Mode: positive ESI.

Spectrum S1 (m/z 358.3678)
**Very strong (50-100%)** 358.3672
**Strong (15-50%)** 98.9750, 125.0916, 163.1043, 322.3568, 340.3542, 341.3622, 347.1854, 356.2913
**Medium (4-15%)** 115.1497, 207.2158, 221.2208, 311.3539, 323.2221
Composition C22H48NO2+; not identified further. RT = 7.1 min

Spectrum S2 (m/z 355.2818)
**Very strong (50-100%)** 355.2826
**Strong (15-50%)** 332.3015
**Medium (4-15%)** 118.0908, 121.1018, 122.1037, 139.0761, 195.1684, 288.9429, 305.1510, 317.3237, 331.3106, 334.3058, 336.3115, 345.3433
Tentative composition C21H39O4+. A better scan would help confirm this. RT = 7.2 min

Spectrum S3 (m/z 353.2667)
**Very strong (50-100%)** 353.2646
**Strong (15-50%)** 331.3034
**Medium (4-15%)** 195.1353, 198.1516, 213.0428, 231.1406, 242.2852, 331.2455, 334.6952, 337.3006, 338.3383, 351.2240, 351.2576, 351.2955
Composition C19H38NaO4+; not identified further. Another ion of the same compound would help confirm this. RT = 7.4 min

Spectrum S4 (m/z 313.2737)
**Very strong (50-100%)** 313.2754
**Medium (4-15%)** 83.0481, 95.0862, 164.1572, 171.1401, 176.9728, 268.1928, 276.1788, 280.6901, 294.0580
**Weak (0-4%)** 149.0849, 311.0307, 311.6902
Tentative composition C19H37O3+. RT = 7.5 min

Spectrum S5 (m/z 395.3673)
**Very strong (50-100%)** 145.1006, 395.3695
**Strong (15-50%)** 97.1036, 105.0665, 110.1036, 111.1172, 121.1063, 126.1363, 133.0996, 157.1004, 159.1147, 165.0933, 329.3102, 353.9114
Tentative composition C29H47+. Some main peaks are unassigned, so the spectrum may be mixed. RT = 7.4 min

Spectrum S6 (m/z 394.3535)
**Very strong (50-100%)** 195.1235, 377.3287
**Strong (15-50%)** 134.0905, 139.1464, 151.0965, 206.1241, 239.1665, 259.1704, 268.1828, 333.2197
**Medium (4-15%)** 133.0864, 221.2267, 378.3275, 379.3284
Precursor loses NH3 to 377.3287. C21H48NO5+; most likely C21H44O5 as [M+NH4]+. No structure assigned. A better scan would help confirm this. Estimated probability 0.91. RT = 7.2 min.
Possible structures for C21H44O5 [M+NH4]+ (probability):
2-[2-[2-(2-tridecoxyethoxy)ethoxy]ethoxy]ethanol, CCCCCCCCCCCCCOCCOCCOCCOCCO 0.21
2-[2-[2-[2-(11-methyldodecoxy)ethoxy]ethoxy]ethoxy]ethanol, CC(C)CCCCCCCCCCOCCOCCOCCOCCO 0.09
CCCCCCCCCC(C)CCOCCOCCOCCOCCO (in silico) 0.03
none of these 0.67

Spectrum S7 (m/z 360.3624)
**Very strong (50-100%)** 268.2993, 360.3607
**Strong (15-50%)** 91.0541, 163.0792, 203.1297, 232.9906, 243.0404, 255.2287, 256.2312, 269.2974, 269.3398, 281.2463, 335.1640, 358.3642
Tentatively Cetalkonium, CCCCCCCCCCCCCCCC[N+](C)(C)Cc1ccccc1 or a related isomer (C25H46N, [M]+). Some main peaks are unassigned, so the spectrum may be mixed. RT = 7.3 min

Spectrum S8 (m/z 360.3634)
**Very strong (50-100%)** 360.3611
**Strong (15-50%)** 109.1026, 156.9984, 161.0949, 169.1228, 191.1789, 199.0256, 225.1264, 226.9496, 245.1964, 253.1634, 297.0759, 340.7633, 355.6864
Composition C25H46N+; not identified further. A better scan would help confirm this. Some main peaks are unassigned, so the spectrum may be mixed. RT = 7.3 min

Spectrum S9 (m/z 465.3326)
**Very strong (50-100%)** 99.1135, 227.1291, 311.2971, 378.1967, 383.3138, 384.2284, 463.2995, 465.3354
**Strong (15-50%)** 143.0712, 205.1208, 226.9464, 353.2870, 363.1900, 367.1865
Tentative composition C29H46NaO3+. Another ion of the same compound would help confirm this. Some main peaks are unassigned, so the spectrum may be mixed. RT = 7.4 min

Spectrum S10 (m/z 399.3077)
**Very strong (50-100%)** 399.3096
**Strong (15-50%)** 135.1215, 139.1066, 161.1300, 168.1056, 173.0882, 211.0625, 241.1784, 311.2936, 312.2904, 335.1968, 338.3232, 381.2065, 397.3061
Composition C21H44NaO5+; not identified further. Another ion of the same compound would help confirm this. Some main peaks are unassigned, so the spectrum may be mixed. RT = 7.3 min

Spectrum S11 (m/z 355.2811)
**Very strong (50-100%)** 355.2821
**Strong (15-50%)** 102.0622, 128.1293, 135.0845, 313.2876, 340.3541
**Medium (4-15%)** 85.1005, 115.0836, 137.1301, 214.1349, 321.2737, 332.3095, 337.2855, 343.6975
Tentative composition C21H39O4+. A better scan would help confirm this. Some main peaks are unassigned, so the spectrum may be mixed. RT = 7.1 min

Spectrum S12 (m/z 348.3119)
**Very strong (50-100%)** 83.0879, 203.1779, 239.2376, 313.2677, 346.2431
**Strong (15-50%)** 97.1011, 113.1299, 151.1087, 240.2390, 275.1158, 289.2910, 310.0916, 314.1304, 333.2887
Tentative composition C19H42NO4+. Some main peaks are unassigned, so the spectrum may be mixed. RT = 7.5 min

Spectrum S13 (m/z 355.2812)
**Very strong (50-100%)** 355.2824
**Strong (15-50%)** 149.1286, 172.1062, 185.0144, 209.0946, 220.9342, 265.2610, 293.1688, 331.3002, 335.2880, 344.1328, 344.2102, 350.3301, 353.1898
Tentative composition C21H39O4+. A better scan would help confirm this. Some main peaks are unassigned, so the spectrum may be mixed. RT = 7.2 min

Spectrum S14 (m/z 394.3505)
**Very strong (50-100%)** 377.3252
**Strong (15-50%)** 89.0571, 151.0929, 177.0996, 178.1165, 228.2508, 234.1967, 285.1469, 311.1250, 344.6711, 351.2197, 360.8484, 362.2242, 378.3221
Precursor loses NH3 to 377.3252. Composition C21H48NO5+; not identified further. A better scan would help confirm this. Some main peaks are unassigned, so the spectrum may be mixed. RT = 7.1 min

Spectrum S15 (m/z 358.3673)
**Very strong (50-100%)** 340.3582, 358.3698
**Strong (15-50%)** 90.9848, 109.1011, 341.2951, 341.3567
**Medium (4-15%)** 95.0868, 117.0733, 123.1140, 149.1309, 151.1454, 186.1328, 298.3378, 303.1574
Precursor loses H2O to 340.3582. Composition C22H48NO2+; not identified further. RT = 7.1 min

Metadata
Species named by the depositors: Homo sapiens
Mass spectrometer: maXis
Preparation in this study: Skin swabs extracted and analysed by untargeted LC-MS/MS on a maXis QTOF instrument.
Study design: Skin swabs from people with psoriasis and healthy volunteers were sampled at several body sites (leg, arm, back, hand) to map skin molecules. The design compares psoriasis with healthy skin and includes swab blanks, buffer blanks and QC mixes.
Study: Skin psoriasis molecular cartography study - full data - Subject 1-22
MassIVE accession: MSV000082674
